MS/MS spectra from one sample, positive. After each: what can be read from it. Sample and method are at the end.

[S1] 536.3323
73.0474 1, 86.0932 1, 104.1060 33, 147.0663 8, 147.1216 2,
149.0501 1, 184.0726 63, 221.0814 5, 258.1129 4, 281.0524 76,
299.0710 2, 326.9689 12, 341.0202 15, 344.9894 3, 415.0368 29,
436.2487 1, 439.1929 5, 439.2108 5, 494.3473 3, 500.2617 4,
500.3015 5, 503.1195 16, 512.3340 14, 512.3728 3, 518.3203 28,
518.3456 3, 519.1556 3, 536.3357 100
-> Best ion formula, uncertain: C26H51NO8P+. Eluted at 3.1 min.

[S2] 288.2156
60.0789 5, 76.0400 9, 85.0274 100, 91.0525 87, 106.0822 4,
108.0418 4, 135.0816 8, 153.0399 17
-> Best ion formula, uncertain: C15H30NO4+. Class: Fatty Acyls. Eluted at 3.1 min.
Annotated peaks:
- m/z 60.0789 C3H10N+
- m/z 76.0400 C2H6NO2+
- m/z 85.0274 C4H5O2+
- m/z 91.0525 C7H7+

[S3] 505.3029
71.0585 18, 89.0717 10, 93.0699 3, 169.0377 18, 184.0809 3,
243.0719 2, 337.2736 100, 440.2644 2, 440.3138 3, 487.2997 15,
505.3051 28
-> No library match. Formula: undetermined. Low-mass fragments fit 89.0717 C3H9N2O+, 71.0585 C3H7N2+. Eluted at 3.1 min.

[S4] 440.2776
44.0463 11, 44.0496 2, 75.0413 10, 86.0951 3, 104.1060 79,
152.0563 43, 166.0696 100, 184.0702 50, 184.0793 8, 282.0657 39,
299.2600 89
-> Ion formula C20H43NO7P+; adduct and structure open. A better scan would help confirm this. Eluted at 3.1 min.

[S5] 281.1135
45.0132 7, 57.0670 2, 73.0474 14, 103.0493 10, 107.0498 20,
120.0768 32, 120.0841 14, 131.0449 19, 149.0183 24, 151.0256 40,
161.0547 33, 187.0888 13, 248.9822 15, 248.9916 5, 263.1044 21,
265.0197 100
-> Best ion formula, uncertain: C18H17O3+. Possibly formed in the source. Much of the strong signal is not assigned to this ion. Eluted at 3.0 min.

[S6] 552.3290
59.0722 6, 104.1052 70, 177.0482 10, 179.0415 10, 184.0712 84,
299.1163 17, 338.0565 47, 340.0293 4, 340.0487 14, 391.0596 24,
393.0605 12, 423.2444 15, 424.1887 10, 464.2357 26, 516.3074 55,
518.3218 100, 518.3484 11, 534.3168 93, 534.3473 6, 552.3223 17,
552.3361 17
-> Best ion formula, uncertain: C26H51NO9P+. This ion alone may not settle the call. Eluted at 3.1 min.
Annotated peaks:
- m/z 104.1052 C5H14NO+
- m/z 184.0712 C5H15NO4P+
- m/z 464.2357 C21H39NO8P+ (C5H12O lost)
- m/z 516.3074 C26H47NO7P+ (2 H2O lost)
- m/z 534.3168 C26H49NO8P+ (H2O lost)
- m/z 552.3223 C26H51NO9P+ precursor

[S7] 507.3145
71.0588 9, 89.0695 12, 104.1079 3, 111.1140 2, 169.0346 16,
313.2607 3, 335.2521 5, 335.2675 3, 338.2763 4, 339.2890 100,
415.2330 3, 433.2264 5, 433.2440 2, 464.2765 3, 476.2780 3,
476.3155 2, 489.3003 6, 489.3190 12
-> A weak lead: LPC 14:1, C22H44NO7P, [M+CH3CN+H]+. This ion alone may not settle the call. Eluted at 3.0 min.
Annotated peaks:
- m/z 71.0588 C3H7N2+
- m/z 89.0695 C3H9N2O+
- m/z 489.3003 C24H46N2O6P+ (H2O lost)

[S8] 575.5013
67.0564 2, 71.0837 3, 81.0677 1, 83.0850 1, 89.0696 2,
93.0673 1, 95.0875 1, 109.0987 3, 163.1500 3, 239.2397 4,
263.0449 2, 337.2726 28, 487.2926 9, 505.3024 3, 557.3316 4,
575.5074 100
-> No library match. Formula: undetermined. Low-mass fragments fit 89.0696 C3H9N2O+, 71.0837 C5H11+. Eluted at 3.1 min.

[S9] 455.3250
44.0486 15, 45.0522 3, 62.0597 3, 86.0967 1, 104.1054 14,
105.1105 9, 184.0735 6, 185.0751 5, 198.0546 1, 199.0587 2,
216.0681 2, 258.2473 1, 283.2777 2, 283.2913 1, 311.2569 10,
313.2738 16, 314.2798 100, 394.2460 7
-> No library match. Formula: undetermined. Low-mass fragments fit 104.1054 C5H14NO+, 44.0486 C2H6N+. Eluted at 3.0 min.

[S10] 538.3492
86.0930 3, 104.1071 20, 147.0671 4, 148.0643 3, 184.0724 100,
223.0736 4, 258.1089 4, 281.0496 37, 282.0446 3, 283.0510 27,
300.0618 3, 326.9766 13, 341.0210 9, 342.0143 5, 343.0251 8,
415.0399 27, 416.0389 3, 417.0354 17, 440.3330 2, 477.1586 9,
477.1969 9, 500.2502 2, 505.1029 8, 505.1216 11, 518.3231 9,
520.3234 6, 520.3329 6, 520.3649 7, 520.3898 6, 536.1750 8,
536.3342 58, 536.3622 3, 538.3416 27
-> Best ion formula, uncertain: C26H53NO8P+. Eluted at 3.1 min.

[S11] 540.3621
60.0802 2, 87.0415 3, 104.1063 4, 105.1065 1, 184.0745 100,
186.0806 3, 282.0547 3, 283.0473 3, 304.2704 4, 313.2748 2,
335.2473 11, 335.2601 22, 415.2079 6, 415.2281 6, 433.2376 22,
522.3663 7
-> Tentatively CCCCCCCCCCCCCCCCCC(=O)OCC(COP(=O)([O-])OCC[N+](C)(C)C)OO or a related isomer (C26H54NO8P, [M+H]+). Class: Glycerophospholipids. A better scan would help confirm this. Eluted at 3.0 min.
Annotated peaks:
- m/z 104.1063 C5H14NO+
- m/z 184.0745 C12H10NO+

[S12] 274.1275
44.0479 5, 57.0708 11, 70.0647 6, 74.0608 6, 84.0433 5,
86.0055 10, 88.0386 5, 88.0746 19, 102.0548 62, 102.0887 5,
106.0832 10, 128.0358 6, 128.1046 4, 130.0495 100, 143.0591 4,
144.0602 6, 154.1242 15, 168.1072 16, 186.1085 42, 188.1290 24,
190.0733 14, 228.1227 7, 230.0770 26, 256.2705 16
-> Best ion formula, uncertain: C12H20NO6+. Class: Carboxylic acids and derivatives. Eluted at 3.0 min.
Annotated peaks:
- m/z 44.0479 C2H6N+
- m/z 57.0708 C4H9+
- m/z 70.0647 C4H8N+
- m/z 74.0608 C3H8NO+
- m/z 84.0433 C4H6NO+
- m/z 88.0386 C3H6NO2+
- m/z 88.0746 C4H10NO+
- m/z 102.0548 C4H8NO2+
- m/z 128.1046 C7H14NO+
- m/z 130.0495 C5H8NO3+
- m/z 188.1290 C9H18NO3+ (C3H2O3 lost)
- m/z 228.1227 C11H18NO4+ (CH2O2 lost)

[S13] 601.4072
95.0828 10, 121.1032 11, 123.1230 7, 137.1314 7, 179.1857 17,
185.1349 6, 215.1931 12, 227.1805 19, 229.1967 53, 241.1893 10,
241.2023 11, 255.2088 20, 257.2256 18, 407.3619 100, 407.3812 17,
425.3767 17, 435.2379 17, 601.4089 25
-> Best ion formula, uncertain: C36H57O7+. Eluted at 3.1 min.
Annotated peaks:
- m/z 137.1314 C10H17+
- m/z 227.1805 C17H23+
- m/z 255.2088 C19H27+
- m/z 257.2256 C19H29+
- m/z 407.3619 C30H47+
- m/z 407.3812 C27H51O2+
- m/z 425.3767 C30H49O+
- m/z 435.2379 C24H35O7+
- m/z 601.4089 C36H57O7+ precursor

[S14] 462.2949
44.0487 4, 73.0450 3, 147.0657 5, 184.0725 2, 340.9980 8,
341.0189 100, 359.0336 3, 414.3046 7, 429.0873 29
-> Reads as siloxane background ion. Eluted at 3.0 min.

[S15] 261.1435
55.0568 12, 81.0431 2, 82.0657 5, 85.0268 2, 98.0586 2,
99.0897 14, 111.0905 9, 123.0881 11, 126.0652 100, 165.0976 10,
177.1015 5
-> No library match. Formula candidates: C11H21N2O5+ (81% of fragment height). Mass differences fit C6H10O5 to 99.0897. Low-mass fragments fit 99.0897 C5H11N2+, 82.0657 C5H8N+. Eluted at 3.1 min.

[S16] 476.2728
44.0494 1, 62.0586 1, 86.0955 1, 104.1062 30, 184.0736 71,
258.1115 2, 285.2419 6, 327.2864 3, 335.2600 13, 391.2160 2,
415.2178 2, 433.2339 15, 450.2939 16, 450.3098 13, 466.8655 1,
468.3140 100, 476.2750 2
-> Best ion formula, uncertain: C23H43NO7P+. A better scan would help confirm this. Much of the strong signal is not assigned to this ion. Eluted at 3.0 min.

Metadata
Preparation in this study: UPLC-QTOF-MS of vinegar, positive mode.
Study design: Metabolites in vinegar were profiled by UPLC-QTOF-MS.
Method: positive mode UPLC-QTOF
Run type: pooled QC
Dataset: Analysis of metabolites in vinegar using UPLC-Qtof-MS
